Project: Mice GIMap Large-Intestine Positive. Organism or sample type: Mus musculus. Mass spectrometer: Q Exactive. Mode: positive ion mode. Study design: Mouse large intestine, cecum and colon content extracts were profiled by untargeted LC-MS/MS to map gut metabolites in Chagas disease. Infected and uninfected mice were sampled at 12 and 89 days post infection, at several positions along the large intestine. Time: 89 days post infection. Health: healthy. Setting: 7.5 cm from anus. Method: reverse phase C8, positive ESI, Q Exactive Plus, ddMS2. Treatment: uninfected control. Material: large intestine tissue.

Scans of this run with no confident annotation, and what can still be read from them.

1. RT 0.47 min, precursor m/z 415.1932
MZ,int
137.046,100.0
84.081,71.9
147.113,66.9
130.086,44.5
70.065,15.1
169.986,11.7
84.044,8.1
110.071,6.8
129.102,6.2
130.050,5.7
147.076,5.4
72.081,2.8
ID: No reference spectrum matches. Ranked ion formulas (unconfirmed): C16H27N6O7+ 0.32. By mass alone: 147.113 C6H15N2O2+, 147.076 C5H11N2O3+, 137.046 C5H5N4O+, 130.086 C6H12NO2+, 130.050 C5H8NO3+, 129.102 C6H13N2O+, 110.071 C5H8N3+, 84.081 C5H10N+, 84.044 C4H6NO+, 70.065 C4H8N+. Often a marker: 84.081 (lysine or pipecolate immonium), 70.065 (proline immonium); isomers are possible.

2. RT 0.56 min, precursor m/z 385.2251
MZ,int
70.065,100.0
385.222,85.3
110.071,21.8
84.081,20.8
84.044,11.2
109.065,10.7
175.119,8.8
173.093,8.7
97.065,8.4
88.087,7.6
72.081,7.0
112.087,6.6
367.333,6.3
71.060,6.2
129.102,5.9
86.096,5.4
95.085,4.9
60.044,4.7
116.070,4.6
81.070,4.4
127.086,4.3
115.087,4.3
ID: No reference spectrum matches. Formula: undetermined. By mass alone: 112.087 C5H10N3+, 110.071 C5H8N3+, 109.065 C7H9O+, 97.065 C6H9O+, 88.087 C3H10N3+, 86.096 C5H12N+, 84.081 C5H10N+, 84.044 C4H6NO+, 72.081 C4H10N+, 71.060 C3H7N2+, 70.065 C4H8N+. Often a marker: 110.071 (histidine immonium), 84.081 (lysine or pipecolate immonium), 70.065 (proline immonium); isomers are possible.

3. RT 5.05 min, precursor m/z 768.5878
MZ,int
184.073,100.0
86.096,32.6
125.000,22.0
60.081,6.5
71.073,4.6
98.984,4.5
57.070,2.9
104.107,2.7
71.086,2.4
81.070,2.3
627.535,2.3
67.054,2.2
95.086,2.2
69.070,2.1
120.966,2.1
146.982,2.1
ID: Tentative composition C44H83NO7P+.
Peaks: 60.081: C3H10N+; 86.096: C5H12N+; 98.984: H4O4P+; 125.000: C2H6O4P+; 184.073: C5H15NO4P+

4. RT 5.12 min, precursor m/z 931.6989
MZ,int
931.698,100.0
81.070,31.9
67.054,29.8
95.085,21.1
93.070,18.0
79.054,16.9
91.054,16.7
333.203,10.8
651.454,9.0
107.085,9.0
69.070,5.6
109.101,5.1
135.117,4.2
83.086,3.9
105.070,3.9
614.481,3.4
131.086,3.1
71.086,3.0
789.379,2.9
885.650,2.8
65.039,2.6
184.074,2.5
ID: Tentative composition C57H96NaO8+.
Peaks: 65.039: C5H5+; 67.054: C5H7+; 69.070: C5H9+; 71.086: C5H11+; 79.054: C6H7+; 81.070: C6H9+; 83.086: C6H11+; 91.054: C7H7+; 93.070: C7H9+; 95.085: C7H11+; 105.070: C8H9+; 107.085: C8H11+; 109.101: C8H13+; 131.086: C10H11+; 135.117: C10H15+; 333.203: C18H30NaO4+; 931.698: C57H96NaO8+ (precursor)

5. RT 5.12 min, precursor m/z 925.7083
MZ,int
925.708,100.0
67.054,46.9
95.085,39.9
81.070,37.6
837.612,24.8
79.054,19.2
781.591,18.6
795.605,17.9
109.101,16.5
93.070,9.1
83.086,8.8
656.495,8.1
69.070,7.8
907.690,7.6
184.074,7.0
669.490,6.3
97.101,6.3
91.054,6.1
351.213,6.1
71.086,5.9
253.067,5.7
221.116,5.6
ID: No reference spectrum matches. Formula: undetermined. By mass alone: 109.101 C8H13+, 97.101 C7H13+, 95.085 C7H11+, 93.070 C7H9+, 91.054 C7H7+, 83.086 C6H11+, 81.070 C6H9+, 79.054 C6H7+, 71.086 C5H11+, 69.070 C5H9+, 67.054 C5H7+.

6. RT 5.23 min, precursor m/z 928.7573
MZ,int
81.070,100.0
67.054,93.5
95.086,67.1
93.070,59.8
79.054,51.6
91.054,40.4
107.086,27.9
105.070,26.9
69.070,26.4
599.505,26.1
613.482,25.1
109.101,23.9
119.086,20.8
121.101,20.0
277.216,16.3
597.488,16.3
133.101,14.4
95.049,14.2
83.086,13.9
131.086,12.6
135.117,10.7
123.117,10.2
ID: Tentative composition C57H102NO8+.
Peaks: 67.054: C5H7+; 69.070: C5H9+; 79.054: C6H7+; 81.070: C6H9+; 83.086: C6H11+; 91.054: C7H7+; 93.070: C7H9+; 95.049: C6H7O+; 95.086: C7H11+; 105.070: C8H9+; 107.086: C8H11+; 109.101: C8H13+; 119.086: C9H11+; 121.101: C9H13+; 123.117: C9H15+; 131.086: C10H11+; 133.101: C10H13+; 135.117: C10H15+; 277.216: C18H29O2+; 597.488: C39H65O4+; 599.505: C39H67O4+; 613.482: C39H65O5+

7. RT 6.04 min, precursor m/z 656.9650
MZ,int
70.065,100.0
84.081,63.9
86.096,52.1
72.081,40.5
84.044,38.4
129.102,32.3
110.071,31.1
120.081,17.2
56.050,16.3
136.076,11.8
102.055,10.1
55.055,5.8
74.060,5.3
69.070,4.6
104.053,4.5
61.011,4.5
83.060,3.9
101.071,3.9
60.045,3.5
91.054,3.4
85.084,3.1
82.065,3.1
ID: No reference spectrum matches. Formula: undetermined. By mass alone: 136.076 C8H10NO+, 129.102 C6H13N2O+, 120.081 C8H10N+, 110.071 C5H8N3+, 102.055 C4H8NO2+, 86.096 C5H12N+, 84.081 C5H10N+, 84.044 C4H6NO+, 74.060 C3H8NO+, 72.081 C4H10N+, 70.065 C4H8N+, 56.050 C3H6N+, 55.055 C4H7+. Often a marker: 120.081 (phenylalanine immonium), 110.071 (histidine immonium), 86.096 (leucine or isoleucine immonium); isomers are possible.

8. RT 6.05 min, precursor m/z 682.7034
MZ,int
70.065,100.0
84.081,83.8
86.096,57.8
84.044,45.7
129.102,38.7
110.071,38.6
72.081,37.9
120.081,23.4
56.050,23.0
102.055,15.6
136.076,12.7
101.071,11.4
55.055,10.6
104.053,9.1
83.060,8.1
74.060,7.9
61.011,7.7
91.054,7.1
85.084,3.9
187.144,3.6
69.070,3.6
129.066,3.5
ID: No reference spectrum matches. Formula: undetermined. By mass alone: 136.076 C8H10NO+, 129.102 C6H13N2O+, 120.081 C8H10N+, 110.071 C5H8N3+, 102.055 C4H8NO2+, 101.071 C4H9N2O+, 91.054 C7H7+, 86.096 C5H12N+, 84.081 C5H10N+, 84.044 C4H6NO+, 83.060 C4H7N2+, 74.060 C3H8NO+, 72.081 C4H10N+, 70.065 C4H8N+, 56.050 C3H6N+, 55.055 C4H7+. Often a marker: 120.081 (phenylalanine immonium), 110.071 (histidine immonium), 86.096 (leucine or isoleucine immonium); isomers are possible.

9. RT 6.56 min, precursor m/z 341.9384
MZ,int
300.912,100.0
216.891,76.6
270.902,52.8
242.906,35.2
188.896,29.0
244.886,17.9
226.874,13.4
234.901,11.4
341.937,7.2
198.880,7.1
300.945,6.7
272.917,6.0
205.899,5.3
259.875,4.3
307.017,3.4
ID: Reads as inorganic or metal-containing ion.
